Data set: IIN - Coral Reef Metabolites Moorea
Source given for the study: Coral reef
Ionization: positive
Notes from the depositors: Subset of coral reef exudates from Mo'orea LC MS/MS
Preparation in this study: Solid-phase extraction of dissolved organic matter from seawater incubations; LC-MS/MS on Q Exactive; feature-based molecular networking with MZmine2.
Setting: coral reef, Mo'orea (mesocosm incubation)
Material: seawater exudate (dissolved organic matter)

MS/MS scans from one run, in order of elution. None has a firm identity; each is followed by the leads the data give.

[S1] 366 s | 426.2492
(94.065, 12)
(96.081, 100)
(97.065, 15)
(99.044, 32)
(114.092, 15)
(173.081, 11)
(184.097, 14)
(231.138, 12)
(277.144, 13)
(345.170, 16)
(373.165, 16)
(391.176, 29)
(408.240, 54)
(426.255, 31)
Ion formula probably C22H36NO7+. This scan alone may not settle the call.
Annotated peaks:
408.240 = C22H34NO6+ (H2O lost)
345.170 = C20H25O5+ (C2H11NO2 lost)
277.144 = C16H21O4+
231.138 = C15H19O2+
184.097 = C9H14NO3+
173.081 = C8H13O4+
114.092 = C6H12NO+
99.044 = C5H7O2+
97.065 = C6H9O+
96.081 = C6H10N+
94.065 = C6H8N+

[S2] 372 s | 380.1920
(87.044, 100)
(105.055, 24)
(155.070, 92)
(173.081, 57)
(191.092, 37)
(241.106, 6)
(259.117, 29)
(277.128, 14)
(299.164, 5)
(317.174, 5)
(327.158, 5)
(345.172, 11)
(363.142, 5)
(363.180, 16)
Likely CC(O)CC(=O)OC(C)CC(=O)OC(C)CC(=O)OC(C)CC(=O)O (C16H26O9, [M+NH4]+).
Candidates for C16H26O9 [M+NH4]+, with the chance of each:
CC(O)CC(=O)OC(C)CC(=O)OC(C)CC(=O)OC(C)CC(=O)O: 70%
something else: 30%
Annotated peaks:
277.128 = C12H21O7+
259.117 = C12H19O6+
191.092 = C8H15O5+
173.081 = C8H13O4+
155.070 = C8H11O3+
105.055 = C4H9O3+
87.044 = C4H7O2+

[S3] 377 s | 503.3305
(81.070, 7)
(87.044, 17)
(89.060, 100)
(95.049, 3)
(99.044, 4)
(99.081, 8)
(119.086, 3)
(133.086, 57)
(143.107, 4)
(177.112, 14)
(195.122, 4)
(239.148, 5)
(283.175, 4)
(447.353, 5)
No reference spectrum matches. Formula: undetermined. Fragments with one fitting formula: 133.086 C6H13O3+, 99.081 C6H11O+, 89.060 C4H9O2+, 87.044 C4H7O2+, 81.070 C6H9+.

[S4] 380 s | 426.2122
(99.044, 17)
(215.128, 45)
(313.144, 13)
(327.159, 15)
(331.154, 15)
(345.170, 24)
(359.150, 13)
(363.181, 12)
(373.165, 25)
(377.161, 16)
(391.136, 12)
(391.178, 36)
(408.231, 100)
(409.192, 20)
Ion C21H32NO8+, likely [M+NH4]+ of C21H28O8; structure open.
Annotated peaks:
377.161 = C20H25O7+ (CH7NO lost)
373.165 = C21H25O6+ (2 H2O + NH3 lost)
363.181 = C20H27O6+ (CH5NO2 lost)
359.150 = C20H23O6+ (CH9NO2 lost)
345.170 = C20H25O5+ (CH7NO3 lost)
331.154 = C19H23O5+ (C2H9NO3 lost)
327.159 = C20H23O4+ (CH9NO4 lost)
313.144 = C19H21O4+
215.128 = C11H19O4+
99.044 = C5H7O2+

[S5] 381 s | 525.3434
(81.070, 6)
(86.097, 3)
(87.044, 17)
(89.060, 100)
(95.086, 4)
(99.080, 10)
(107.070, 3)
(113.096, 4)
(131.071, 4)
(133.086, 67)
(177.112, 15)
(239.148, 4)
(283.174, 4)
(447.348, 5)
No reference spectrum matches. Candidate ion formulas, none certain: C29H49O8+ (93% of fragment height). If C29H49O8+: assigned ions: 447.348 C28H47O4+, 131.071 C6H11O3+, 99.080 C6H11O+, 87.044 C4H7O2+, 81.070 C6H9+.

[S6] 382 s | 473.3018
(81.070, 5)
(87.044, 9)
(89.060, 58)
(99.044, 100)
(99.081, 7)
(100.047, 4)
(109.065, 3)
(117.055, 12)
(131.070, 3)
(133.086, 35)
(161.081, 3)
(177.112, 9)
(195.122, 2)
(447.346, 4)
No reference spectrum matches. Candidate ion formulas, none certain: C25H46O6P+ (90% of fragment height). Fragments with one fitting formula: 133.086 C6H13O3+, 117.055 C5H9O3+, 99.081 C6H11O+, 99.044 C5H7O2+, 89.060 C4H9O2+, 87.044 C4H7O2+.

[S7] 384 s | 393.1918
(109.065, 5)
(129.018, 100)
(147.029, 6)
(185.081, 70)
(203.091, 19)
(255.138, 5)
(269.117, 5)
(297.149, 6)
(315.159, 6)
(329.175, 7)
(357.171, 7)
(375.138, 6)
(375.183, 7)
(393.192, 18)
The ion is C21H29O7+. This scan alone may not settle the call.
Annotated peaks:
393.192 = precursor
357.171 = C21H25O5+ (2 H2O lost)
329.175 = C20H25O4+ (CH2O2 + H2O lost)
315.159 = C19H23O4+ (C2H6O3 lost)
297.149 = C19H21O3+ (C2H8O4 lost)
255.138 = C17H19O2+
203.091 = C9H15O5+
185.081 = C9H13O4+
147.029 = C5H7O5+
129.018 = C5H5O4+
109.065 = C7H9O+

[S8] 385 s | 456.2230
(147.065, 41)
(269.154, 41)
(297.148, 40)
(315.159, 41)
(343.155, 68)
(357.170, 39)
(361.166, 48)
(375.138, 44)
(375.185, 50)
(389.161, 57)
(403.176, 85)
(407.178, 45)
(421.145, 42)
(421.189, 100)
Ion C22H34NO9+, likely [M+NH4]+ of C22H30O9; structure open.
Annotated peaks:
403.176 = C22H27O7+ (2 H2O + NH3 lost)
389.161 = C21H25O7+ (CH9NO2 lost)
361.166 = C20H25O6+ (C2H9NO3 lost)
357.170 = C21H25O5+ (CH9NO4 lost)
343.155 = C20H23O5+
315.159 = C19H23O4+
297.148 = C19H21O3+
147.065 = C6H11O4+

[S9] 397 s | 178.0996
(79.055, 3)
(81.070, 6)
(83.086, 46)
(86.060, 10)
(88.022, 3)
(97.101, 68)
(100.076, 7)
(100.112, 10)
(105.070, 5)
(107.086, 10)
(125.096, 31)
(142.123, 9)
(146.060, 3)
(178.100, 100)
[M+H]+ of C8H16ClNO; best candidate, uncertain: 8-chlorooctanamide, NC(=O)CCCCCCCCl.
Candidates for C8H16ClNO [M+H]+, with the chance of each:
8-chlorooctanamide, NC(=O)CCCCCCCCl: 64%
something else: 36%
Annotated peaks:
178.100 = precursor
142.123 = C8H16NO+ (HCl lost)
100.112 = C6H14N+ (C2H3ClO lost)
100.076 = C5H10NO+ (C3H7Cl lost)
97.101 = C7H13+ (CH4ClNO lost)
86.060 = C4H8NO+ (C4H9Cl lost)
83.086 = C6H11+ (C2H6ClNO lost)
81.070 = C6H9+ (C2H8ClNO lost)
79.055 = C6H7+ (C2H10ClNO lost)

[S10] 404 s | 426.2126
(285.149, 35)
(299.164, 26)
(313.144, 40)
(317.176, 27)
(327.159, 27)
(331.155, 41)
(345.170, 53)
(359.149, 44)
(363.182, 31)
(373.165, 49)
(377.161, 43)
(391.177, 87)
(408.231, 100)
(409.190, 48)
Ion C21H32NO8+, likely [M+NH4]+ of C21H28O8; structure open.
Annotated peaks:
391.177 = C21H27O7+ (H2O + NH3 lost)
377.161 = C20H25O7+ (CH7NO lost)
373.165 = C21H25O6+ (2 H2O + NH3 lost)
359.149 = C20H23O6+ (CH9NO2 lost)
345.170 = C20H25O5+ (CH7NO3 lost)
331.155 = C19H23O5+ (C2H9NO3 lost)
327.159 = C20H23O4+ (CH9NO4 lost)
317.176 = C19H25O4+
313.144 = C19H21O4+
299.164 = C19H23O3+
285.149 = C18H21O3+

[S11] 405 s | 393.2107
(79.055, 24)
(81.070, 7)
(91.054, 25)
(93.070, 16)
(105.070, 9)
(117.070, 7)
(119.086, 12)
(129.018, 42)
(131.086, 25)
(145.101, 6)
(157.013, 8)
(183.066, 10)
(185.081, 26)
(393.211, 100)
Ion formula probably C18H33O9+. This scan alone may not settle the call.
Annotated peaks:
393.211 = precursor
185.081 = C9H13O4+
183.066 = C9H11O4+
157.013 = C6H5O5+
145.101 = C11H13+
131.086 = C10H11+
129.018 = C5H5O4+
119.086 = C9H11+
117.070 = C9H9+
105.070 = C8H9+
93.070 = C7H9+
91.054 = C7H7+
81.070 = C6H9+
79.055 = C6H7+

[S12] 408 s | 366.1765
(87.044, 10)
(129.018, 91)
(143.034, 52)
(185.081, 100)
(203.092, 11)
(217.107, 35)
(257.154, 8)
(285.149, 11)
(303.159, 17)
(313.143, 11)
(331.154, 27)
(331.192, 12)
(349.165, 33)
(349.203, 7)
Ion formula probably C15H28NO9+. This ion alone may not settle the call.
Annotated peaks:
217.107 = C10H17O5+
203.092 = C9H15O5+
185.081 = C9H13O4+
143.034 = C6H7O4+
129.018 = C5H5O4+
87.044 = C4H7O2+

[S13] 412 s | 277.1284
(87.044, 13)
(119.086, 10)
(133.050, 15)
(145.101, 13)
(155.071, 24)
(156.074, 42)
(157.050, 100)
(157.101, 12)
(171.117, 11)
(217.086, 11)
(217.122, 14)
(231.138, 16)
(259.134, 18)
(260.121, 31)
Ion formula probably C12H21O7+. This ion alone may not settle the call.
Annotated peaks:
157.050 = C7H9O4+
155.071 = C8H11O3+
145.101 = C11H13+
133.050 = C5H9O4+
119.086 = C9H11+
87.044 = C4H7O2+

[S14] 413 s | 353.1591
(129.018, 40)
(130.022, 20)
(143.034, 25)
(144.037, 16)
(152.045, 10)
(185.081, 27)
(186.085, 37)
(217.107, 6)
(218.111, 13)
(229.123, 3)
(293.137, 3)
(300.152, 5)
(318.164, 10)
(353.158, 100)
The ion is C18H25O7+. This scan alone may not settle the call.

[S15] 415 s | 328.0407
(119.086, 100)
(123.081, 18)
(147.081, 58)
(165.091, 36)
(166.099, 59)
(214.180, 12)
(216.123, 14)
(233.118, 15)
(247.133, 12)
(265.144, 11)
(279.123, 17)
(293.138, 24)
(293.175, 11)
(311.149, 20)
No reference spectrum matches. Candidate ion formulas, none certain: C14H15ClNO4S+ (47% of fragment height). Fragments with one fitting formula: 123.081 C8H11O+, 119.086 C9H11+.

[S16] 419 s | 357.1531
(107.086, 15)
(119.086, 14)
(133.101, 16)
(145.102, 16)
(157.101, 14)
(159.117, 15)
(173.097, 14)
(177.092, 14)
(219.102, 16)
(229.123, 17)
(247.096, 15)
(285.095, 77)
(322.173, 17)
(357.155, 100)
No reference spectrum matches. Candidate ion formulas, none certain: C15H26NaO8+ (90% of fragment height). Fragments with one fitting formula: 159.117 C12H15+, 157.101 C12H13+, 145.102 C11H13+, 133.101 C10H13+, 119.086 C9H11+, 107.086 C8H11+.

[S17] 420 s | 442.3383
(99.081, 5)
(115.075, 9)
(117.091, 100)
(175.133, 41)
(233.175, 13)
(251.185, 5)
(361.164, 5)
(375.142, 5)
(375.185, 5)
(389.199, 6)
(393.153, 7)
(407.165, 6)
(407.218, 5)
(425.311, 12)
Likely PPG (7), CC(O)COC(C)COC(C)COC(C)COC(C)COC(C)COC(C)CO (C21H44O8, [M+NH4]+).
Candidates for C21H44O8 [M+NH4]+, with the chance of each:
PPG (7), CC(O)COC(C)COC(C)COC(C)COC(C)COC(C)COC(C)CO: 72%
CC(O)COCC(C)OCC(C)OCC(C)OCC(C)OCC(C)OCC(C)O: 4%
something else: 24%
Annotated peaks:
425.311 = C21H45O8+ (NH3 lost)
251.185 = C12H27O5+
233.175 = C12H25O4+
175.133 = C9H19O3+
117.091 = C6H13O2+
115.075 = C6H11O2+
99.081 = C6H11O+

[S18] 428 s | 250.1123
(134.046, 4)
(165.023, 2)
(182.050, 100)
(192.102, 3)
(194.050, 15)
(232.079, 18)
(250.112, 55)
[M+H]+ of C11H15N5S; best candidate, uncertain: N-(3-methylbut-2-enyl)-2-methylsulfanyl-7H-purin-6-amine, CSc1nc(NCC=C(C)C)c2[nH]cnc2n1.
Candidates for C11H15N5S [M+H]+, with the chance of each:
N-(3-methylbut-2-enyl)-2-methylsulfanyl-7H-purin-6-amine, CSc1nc(NCC=C(C)C)c2[nH]cnc2n1: 59%
something else: 41%
Annotated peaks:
250.112 = precursor
194.050 = C7H8N5S+ (C4H8 lost)
182.050 = C6H8N5S+ (C5H8 lost)

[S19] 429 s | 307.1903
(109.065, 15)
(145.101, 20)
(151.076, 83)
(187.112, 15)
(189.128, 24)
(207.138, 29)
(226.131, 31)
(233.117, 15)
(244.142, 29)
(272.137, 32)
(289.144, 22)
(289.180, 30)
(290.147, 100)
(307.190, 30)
The ion is C18H27O4+. This scan alone may not settle the call.
Annotated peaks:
307.190 = precursor
289.180 = C18H25O3+ (H2O lost)
233.117 = C14H17O3+ (C4H10O lost)
207.138 = C13H19O2+
189.128 = C13H17O+
187.112 = C13H15O+
151.076 = C9H11O2+
145.101 = C11H13+
109.065 = C7H9O+

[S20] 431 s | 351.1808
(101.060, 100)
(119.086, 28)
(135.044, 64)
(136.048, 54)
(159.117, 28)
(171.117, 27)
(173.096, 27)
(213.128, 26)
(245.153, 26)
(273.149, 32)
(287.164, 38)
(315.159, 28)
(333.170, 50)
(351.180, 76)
Ion C19H27O6+, likely [M+H]+ of C19H26O6; structure open.
Annotated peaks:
351.180 = precursor
333.170 = C19H25O5+ (H2O lost)
315.159 = C19H23O4+ (2 H2O lost)
287.164 = C18H23O3+ (CH2O2 + H2O lost)
273.149 = C17H21O3+ (C2H6O3 lost)
245.153 = C16H21O2+
213.128 = C15H17O+
173.096 = C12H13O+
171.117 = C13H15+
159.117 = C12H15+
135.044 = C8H7O2+
119.086 = C9H11+
101.060 = C5H9O2+

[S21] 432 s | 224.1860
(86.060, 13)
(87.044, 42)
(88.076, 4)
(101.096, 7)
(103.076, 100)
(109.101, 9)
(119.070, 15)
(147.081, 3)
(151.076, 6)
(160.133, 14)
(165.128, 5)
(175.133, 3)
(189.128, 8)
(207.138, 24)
Ion formula probably C10H26NO4+.
Candidates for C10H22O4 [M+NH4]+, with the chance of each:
1-[2-(2,2-dimethoxyethoxy)ethoxy]butane, CCCCOCCOCC(OC)OC: 19%
something else: 81%
Annotated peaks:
160.133 = C8H18NO2+ (C2H8O2 lost)
119.070 = C5H11O3+
109.101 = C8H13+
103.076 = C5H11O2+
101.096 = C6H13O+
87.044 = C4H7O2+

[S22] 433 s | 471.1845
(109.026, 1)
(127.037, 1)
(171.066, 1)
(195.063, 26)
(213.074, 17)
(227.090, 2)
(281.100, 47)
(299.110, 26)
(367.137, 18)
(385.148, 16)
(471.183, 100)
Likely CC(O)CC(=O)OC(C)CC(=O)OC(C)CC(=O)OC(C)CC(=O)OC(C)CC(=O)O (C20H32O11, [M+Na]+).
Candidates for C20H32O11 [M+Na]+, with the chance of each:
CC(O)CC(=O)OC(C)CC(=O)OC(C)CC(=O)OC(C)CC(=O)OC(C)CC(=O)O: 78%
something else: 22%
Annotated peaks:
471.183 = precursor
385.148 = C16H26NaO9+ (C4H6O2 lost)
367.137 = C16H24NaO8+
299.110 = C12H20NaO7+
281.100 = C12H18NaO6+
227.090 = C9H16NaO5+
213.074 = C8H14NaO5+
195.063 = C8H12NaO4+

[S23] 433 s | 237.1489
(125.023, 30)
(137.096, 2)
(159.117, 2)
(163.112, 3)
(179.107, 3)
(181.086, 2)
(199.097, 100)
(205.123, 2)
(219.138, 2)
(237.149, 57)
Ion C14H21O3+, likely [M+H]+ of C14H20O3; structure open. Much of the strong signal is not assigned to this ion.

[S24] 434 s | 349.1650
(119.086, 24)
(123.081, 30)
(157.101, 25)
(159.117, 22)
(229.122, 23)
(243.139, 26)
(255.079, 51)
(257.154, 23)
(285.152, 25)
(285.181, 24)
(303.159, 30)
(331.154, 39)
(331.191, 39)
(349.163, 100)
The ion is C19H25O6+.
Annotated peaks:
349.163 = precursor
331.154 = C19H23O5+ (H2O lost)
303.159 = C18H23O4+ (CH2O2 lost)
257.154 = C17H21O2+ (C2H4O4 lost)
243.139 = C16H19O2+
229.122 = C15H17O2+
159.117 = C12H15+
157.101 = C12H13+
123.081 = C8H11O+
119.086 = C9H11+

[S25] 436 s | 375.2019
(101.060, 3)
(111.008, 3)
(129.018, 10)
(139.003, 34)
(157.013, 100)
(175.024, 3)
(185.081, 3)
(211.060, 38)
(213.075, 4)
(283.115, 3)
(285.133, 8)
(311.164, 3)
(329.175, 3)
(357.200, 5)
Ion C18H31O8+, likely [M+H]+ of C18H30O8; structure open.
Annotated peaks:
285.133 = C14H21O6+ (C4H10O2 lost)
213.075 = C10H13O5+
157.013 = C6H5O5+
129.018 = C5H5O4+

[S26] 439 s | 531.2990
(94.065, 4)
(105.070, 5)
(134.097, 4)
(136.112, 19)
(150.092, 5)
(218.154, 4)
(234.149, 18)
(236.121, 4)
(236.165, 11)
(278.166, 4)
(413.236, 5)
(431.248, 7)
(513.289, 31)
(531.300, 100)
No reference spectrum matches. Candidate ion formulas, none certain: C30H44ClN2O4+ (100% of fragment height). Neutral losses: H2O to 513.289. Fragments with one fitting formula: 150.092 C9H12NO+, 136.112 C9H14N+, 134.097 C9H12N+, 105.070 C8H9+, 94.065 C6H8N+.

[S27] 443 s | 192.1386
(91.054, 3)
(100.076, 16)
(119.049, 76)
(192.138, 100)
[M+H]+ of C12H17NO; best candidate, uncertain: DEET, CCN(CC)C(=O)c1cccc(C)c1.
Candidates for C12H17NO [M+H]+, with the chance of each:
DEET, CCN(CC)C(=O)c1cccc(C)c1: 69%
something else: 31%
Annotated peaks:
192.138 = precursor
119.049 = C8H7O+ (C4H11N lost)
100.076 = C5H10NO+ (C7H8 lost)

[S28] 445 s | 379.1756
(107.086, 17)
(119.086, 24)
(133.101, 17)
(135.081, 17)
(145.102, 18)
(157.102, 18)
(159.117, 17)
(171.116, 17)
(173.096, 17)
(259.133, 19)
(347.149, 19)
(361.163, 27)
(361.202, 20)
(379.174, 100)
Ion C20H27O7+, likely [M+H]+ of C20H26O7; structure open.
Annotated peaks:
379.174 = precursor
347.149 = C19H23O6+ (CH4O lost)
259.133 = C16H19O3+
173.096 = C12H13O+
171.116 = C13H15+
159.117 = C12H15+
157.102 = C12H13+
145.102 = C11H13+
135.081 = C9H11O+
133.101 = C10H13+
119.086 = C9H11+
107.086 = C8H11+

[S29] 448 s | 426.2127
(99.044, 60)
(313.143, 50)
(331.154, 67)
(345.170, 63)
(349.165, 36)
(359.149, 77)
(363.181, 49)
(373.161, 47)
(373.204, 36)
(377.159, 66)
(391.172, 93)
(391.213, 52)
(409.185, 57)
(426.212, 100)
The ion is C21H32NO8+.
Annotated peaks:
426.212 = precursor
409.185 = C21H29O8+ (NH3 lost)
377.159 = C20H25O7+ (CH7NO lost)
363.181 = C20H27O6+ (CH5NO2 lost)
359.149 = C20H23O6+ (CH9NO2 lost)
349.165 = C19H25O6+ (C2H7NO2 lost)
345.170 = C20H25O5+ (CH7NO3 lost)
331.154 = C19H23O5+ (C2H9NO3 lost)
313.143 = C19H21O4+
99.044 = C5H7O2+
